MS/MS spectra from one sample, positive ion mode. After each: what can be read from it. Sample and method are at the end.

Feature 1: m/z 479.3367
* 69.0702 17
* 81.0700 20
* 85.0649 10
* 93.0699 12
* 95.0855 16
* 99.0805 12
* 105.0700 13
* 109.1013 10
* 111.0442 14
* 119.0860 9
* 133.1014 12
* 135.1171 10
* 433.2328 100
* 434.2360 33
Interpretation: Best ion formula, uncertain: C28H47O6+. A better scan would help confirm this. Some main peaks are unassigned, so the spectrum may be mixed. RT 4.8 min.

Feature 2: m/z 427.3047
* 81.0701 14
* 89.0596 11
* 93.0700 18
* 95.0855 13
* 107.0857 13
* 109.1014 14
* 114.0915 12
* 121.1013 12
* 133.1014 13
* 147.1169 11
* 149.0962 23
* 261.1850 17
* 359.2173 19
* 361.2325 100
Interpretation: Small ions: 149.0962 C10H13O+, 147.1169 C11H15+, 133.1014 C10H13+, 121.1013 C9H13+, 114.0915 C6H12NO+, 109.1014 C8H13+, 107.0857 C8H11+, 95.0855 C7H11+, 93.0700 C7H9+, 89.0596 C4H9O2+, 81.0701 C6H9+. Formula: undetermined. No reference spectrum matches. RT 5.1 min.

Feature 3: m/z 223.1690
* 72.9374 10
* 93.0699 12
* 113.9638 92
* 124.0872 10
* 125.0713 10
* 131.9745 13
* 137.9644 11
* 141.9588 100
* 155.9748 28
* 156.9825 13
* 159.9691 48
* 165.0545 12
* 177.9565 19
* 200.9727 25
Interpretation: Likely formula C14H22O2 ([M+H]+, ion C14H23O2+). Some main peaks are unassigned, so the spectrum may be mixed. RT 5.1 min.

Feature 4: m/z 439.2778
* 59.0496 5 "C3H7O+"
* 90.9766 34
* 91.8890 7
* 123.0416 5 "C5H8NaO2+"
* 128.0319 19 "C3H7NNaO3+"
* 155.0104 12
* 158.9639 12
* 180.9897 12
* 226.9518 5
* 327.1669 4
* 352.2460 21 "C18H35NNaO4+ (C3H5NO2 lost)"
* 419.4916 4
* 421.2674 6 "C21H38N2NaO5+ (H2O lost)"
* 439.2776 100 "C21H40N2NaO6+ precursor"
Interpretation: Likely formula C21H40N2O6 ([M+Na]+, ion C21H40N2NaO6+). RT 5.2 min.

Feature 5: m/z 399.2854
* 57.0703 10 "C4H9+"
* 64.9778 10
* 71.0858 21 "C5H11+"
* 85.1013 13 "C6H13+"
* 95.0852 8 "C7H11+"
* 111.0442 15 "C6H7O2+"
* 116.0344 16 "C4H6NO3+"
* 128.9537 20
* 129.0550 14 "C6H9O3+"
* 133.1017 11 "C10H13+"
* 145.0610 100 "C5H9N2O3+"
* 147.0654 11
* 194.9351 11
* 381.2736 13
Interpretation: Best ion formula, uncertain: C21H39N2O5+. This ion alone may not settle the call. RT 5.2 min.

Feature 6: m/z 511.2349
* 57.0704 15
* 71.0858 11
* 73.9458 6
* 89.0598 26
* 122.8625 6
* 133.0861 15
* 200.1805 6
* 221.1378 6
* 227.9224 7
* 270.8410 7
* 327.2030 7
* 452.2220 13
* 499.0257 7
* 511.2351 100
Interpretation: Small ions: 133.0861 C6H13O3+, 89.0598 C4H9O2+, 71.0858 C5H11+, 57.0704 C4H9+. Formula: undetermined. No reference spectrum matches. RT 5.6 min.

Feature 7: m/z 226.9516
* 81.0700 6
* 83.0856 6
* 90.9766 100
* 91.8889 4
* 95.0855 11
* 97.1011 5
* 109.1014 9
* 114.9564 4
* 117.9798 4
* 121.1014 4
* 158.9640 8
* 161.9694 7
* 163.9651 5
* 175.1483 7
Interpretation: Likely salt cluster ion: C3H3O6Na4+. A better scan would help confirm this. RT 5.9 min.

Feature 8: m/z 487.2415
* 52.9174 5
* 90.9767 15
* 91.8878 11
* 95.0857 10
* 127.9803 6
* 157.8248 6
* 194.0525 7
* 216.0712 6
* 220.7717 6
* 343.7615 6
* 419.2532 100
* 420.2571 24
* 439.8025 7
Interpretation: Small ions: 95.0857 C7H11+. Formula candidates: C30H35N2O2S+ 0.29. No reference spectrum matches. RT 5.9 min.
